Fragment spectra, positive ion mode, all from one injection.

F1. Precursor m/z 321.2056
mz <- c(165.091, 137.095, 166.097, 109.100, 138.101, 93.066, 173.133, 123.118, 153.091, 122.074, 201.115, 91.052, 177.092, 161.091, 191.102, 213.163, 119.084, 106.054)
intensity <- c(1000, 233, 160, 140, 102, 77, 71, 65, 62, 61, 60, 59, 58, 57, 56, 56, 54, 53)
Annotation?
Tentatively 5'-Carboxy-alpha-chromanol, Cc1c(C)c2c(c(C)c1O)CCC(C)(CCCC(C)C(=O)O)O2 (C19H28O4, [M+H]+). Confidence 0.53. RT 143 s.
Possible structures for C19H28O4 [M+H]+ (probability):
0.53 5'-Carboxy-alpha-chromanol, Cc1c(C)c2c(c(C)c1O)CCC(C)(CCCC(C)C(=O)O)O2
0.08 Cc1c(C)c2c(c(C)c1O)CCC(C)(CCC(=O)OC(C)C)O2
0.39 other
Peaks:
119.084 = C9H11+
137.095 = C9H13O+
153.091 = C9H13O2+
165.091 = C10H13O2+
173.133 = C13H17+
213.163 = C16H21+

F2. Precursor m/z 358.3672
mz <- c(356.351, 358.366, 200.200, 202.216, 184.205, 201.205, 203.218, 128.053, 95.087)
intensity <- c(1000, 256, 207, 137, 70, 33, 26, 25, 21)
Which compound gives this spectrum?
Ion C22H48NO2+, likely [M]+ of C22H48NO2; structure open. RT 145 s.

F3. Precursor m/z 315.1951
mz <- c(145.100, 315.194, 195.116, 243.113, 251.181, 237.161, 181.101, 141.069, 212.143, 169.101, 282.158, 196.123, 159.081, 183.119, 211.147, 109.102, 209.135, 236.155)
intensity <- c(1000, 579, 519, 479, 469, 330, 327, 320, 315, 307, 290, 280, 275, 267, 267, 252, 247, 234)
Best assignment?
Composition C20H27O3+; not identified further. RT 146 s.

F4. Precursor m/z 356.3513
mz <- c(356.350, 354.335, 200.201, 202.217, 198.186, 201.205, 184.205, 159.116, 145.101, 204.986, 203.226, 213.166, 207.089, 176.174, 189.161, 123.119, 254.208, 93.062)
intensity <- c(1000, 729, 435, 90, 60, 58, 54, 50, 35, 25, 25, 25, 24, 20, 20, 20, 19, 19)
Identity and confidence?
Composition C22H46NO2+; not identified further. RT 147 s.

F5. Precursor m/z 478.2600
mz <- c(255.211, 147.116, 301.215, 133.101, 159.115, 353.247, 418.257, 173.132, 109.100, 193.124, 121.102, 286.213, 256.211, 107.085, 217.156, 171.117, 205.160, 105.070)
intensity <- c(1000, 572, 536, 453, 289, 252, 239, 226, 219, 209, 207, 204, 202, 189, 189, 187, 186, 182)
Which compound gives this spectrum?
Best ion formula, uncertain: C26H40NO5S+. This scan alone may not settle the call. Confidence 0.83. RT 148 s.
Peaks:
105.070 = C8H9+
107.085 = C8H11+
109.100 = C8H13+
121.102 = C9H13+
133.101 = C10H13+
147.116 = C11H15+
171.117 = C13H15+
173.132 = C13H17+
255.211 = C19H27+
301.215 = C20H29O2+
353.247 = C24H33O2+
418.257 = C24H36NO5+ loss of C2H4S

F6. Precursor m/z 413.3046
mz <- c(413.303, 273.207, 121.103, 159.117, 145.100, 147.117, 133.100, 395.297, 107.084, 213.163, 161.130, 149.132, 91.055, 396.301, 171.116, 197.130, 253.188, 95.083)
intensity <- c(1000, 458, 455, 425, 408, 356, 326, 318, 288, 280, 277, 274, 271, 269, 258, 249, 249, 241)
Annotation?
Composition C27H41O3+; not identified further. RT 151 s.

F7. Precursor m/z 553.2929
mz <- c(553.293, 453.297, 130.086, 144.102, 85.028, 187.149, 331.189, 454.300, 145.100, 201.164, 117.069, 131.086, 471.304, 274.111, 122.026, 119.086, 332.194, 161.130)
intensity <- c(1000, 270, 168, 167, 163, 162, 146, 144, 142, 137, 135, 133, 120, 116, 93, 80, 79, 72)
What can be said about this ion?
Fragments with one fitting formula: 144.102 C7H14NO2+, 131.086 C10H11+, 130.086 C6H12NO2+, 117.069 C9H9+, 85.028 C4H5O2+. No formula scored well. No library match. RT 152 s.

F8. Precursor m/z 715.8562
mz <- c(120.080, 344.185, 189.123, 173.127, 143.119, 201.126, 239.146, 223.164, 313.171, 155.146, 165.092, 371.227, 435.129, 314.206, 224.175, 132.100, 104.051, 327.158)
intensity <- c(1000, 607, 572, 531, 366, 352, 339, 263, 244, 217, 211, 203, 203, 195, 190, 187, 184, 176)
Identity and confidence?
Fragments with one fitting formula: 120.080 C8H10N+. No formula scored well. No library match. RT 152 s.

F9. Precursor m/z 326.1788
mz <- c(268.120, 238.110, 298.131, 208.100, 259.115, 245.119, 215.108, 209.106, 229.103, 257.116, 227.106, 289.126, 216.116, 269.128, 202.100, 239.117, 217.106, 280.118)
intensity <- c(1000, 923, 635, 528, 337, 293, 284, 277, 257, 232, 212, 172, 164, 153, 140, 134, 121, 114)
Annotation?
Probably not a sample metabolite as such: calcium adduct ion, CaC11H32N3O3S+. Confidence 0.56. RT 154 s.

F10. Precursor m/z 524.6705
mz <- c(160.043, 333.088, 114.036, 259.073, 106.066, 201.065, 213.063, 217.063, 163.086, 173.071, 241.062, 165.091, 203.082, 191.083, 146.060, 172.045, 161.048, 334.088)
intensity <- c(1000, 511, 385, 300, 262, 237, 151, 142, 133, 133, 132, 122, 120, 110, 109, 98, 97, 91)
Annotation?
Fragments with one fitting formula: 106.066 C7H8N+. No formula scored well. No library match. RT 155 s.

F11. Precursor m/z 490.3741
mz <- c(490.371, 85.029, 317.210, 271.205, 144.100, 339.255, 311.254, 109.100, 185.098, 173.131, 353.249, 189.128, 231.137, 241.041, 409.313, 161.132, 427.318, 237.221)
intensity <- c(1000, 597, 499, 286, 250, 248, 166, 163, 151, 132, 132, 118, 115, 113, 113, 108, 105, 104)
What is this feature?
Best ion formula, uncertain: C26H52NO7+. This scan alone may not settle the call. RT 156 s.

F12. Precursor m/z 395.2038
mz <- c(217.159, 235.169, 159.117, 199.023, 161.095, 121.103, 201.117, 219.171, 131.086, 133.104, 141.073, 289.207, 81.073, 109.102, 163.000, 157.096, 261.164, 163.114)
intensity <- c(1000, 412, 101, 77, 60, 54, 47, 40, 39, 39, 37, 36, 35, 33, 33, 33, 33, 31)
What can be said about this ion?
Best ion formula, uncertain: C19H32NaO7+. This scan alone may not settle the call. Confidence 0.78. RT 158 s.
Peaks:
161.095 = C11H13O+
199.023 = C8H7O6+
217.159 = C15H21O+
235.169 = C15H23O2+

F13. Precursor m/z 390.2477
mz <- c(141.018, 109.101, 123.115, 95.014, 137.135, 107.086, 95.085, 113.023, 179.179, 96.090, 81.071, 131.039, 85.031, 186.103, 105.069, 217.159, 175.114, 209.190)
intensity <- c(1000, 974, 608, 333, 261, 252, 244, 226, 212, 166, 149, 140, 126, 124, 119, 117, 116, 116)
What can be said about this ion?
Ion C19H36NO7+, likely [M+NH4]+ of C19H32O7; structure open. This scan alone may not settle the call. Confidence 0.72. RT 159 s.
Peaks:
95.085 = C7H11+
105.069 = C8H9+
107.086 = C8H11+
109.101 = C8H13+
113.023 = C5H5O3+
141.018 = C6H5O4+
179.179 = C13H23+
186.103 = C13H14O+•
209.190 = C14H25O+

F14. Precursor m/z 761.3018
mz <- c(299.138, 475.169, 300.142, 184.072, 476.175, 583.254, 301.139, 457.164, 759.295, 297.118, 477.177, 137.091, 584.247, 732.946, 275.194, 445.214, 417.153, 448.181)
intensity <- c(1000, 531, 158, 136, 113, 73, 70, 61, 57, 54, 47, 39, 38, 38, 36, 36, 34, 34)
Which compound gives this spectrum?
Tentatively Bilirubin glucuronide, C=CC1=C(C)C(=Cc2[nH]c(Cc3[nH]c(C=C4NC(=O)C(C)=C4C=C)c(C)c3CCC(=O)O)c(CCC(=O)OC3OC(C(=O)O)C(O)C(O)C3O)c2C)NC1=O or a related isomer (C39H44N4O12, [M+H]+). Confidence 0.52. RT 162 s.
Possible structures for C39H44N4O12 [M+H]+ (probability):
0.23 Bilirubin glucuronide, C=CC1=C(C)C(=Cc2[nH]c(Cc3[nH]c(C=C4NC(=O)C(C)=C4C=C)c(C)c3CCC(=O)O)c(CCC(=O)OC3OC(C(=O)O)C(O)C(O)C3O)c2C)NC1=O
0.21 mono(glucosyluronic acid)bilirubin, C=CC1=C(C)C(=Cc2[nH]c(Cc3[nH]c(C=C4NC(=O)C(C)=C4C=C)c(C)c3CCC(=O)OC3OC(C(=O)O)C(O)C(O)C3O)c(CCC(=O)O)c2C)NC1=O
0.03 C=CC1=C(C)C(=Cc2[nH]c(Cc3[nH]c(C=C4NC(=O)C(C)=C4C=C)c(C)c3CCC(=O)O)c(CCC(=O)OC3C(O)C(O)OC(C(=O)O)C3O)c2C)NC1=O
0.03 C=CC1=C(C)C(=Cc2[nH]c(Cc3[nH]c(C=C4NC(=O)C(C)=C4C=C)c(C)c3CCC(=O)O)c(CCC(=O)OC3C(O)OC(C(=O)O)C(O)C3O)c2C)NC1=O
0.50 other
Peaks:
184.072 = C7H10N3O3+
299.138 = C17H19N2O3+
301.139 = C13H21N2O6+
457.164 = C28H25O6+
475.169 = C23H27N2O9+

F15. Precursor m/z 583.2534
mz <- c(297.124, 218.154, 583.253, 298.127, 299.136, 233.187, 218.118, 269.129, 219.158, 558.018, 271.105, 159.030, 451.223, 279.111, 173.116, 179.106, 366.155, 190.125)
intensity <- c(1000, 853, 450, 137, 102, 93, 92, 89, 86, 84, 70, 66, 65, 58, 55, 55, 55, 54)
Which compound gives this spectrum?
Best ion formula, uncertain: C33H35N4O6+. Confidence 0.81. RT 163 s.
Peaks:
179.106 = C11H15O2+
218.118 = C13H16NO2+
218.154 = C14H20NO+
269.129 = C16H17N2O2+
279.111 = C17H15N2O2+
297.124 = C17H17N2O3+
451.223 = C26H31N2O5+
583.253 = C33H35N4O6+ precursor

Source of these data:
Species: Mus musculus
Acquired on: impact
Material: feces
Genotype: ApoE knockout
Project: ApoE-Knockout Mice Hypoxia Antibiotics
Keywords: Fecal, Mouse, Hypoxia
